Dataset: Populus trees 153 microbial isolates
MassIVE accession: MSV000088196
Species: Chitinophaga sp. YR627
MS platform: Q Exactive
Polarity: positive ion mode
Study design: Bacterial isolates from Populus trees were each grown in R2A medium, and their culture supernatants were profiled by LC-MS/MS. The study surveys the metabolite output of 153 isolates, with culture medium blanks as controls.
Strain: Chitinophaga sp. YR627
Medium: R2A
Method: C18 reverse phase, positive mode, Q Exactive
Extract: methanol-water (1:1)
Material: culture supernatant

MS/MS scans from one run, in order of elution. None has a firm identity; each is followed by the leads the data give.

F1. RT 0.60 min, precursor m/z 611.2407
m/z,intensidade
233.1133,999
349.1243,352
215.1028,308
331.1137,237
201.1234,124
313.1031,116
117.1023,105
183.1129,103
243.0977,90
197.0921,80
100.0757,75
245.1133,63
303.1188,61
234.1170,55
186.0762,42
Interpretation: Formula candidates: C23H39N4O15+ (score 0.49, explains 96%). By mass alone: 117.1023 C5H13N2O+, 100.0757 C5H10NO+.

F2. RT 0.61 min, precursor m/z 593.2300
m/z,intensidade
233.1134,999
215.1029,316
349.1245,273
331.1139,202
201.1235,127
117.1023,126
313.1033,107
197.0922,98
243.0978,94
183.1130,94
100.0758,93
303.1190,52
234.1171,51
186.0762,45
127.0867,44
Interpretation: Formula candidates: C23H37N4O14+ (score 0.41, explains 97%). By mass alone: 117.1023 C5H13N2O+, 100.0758 C5H10NO+.

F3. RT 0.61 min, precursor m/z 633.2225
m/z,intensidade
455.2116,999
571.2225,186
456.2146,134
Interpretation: Formula candidates: C29H37N4O10S+ (score 0.22, explains 100%).
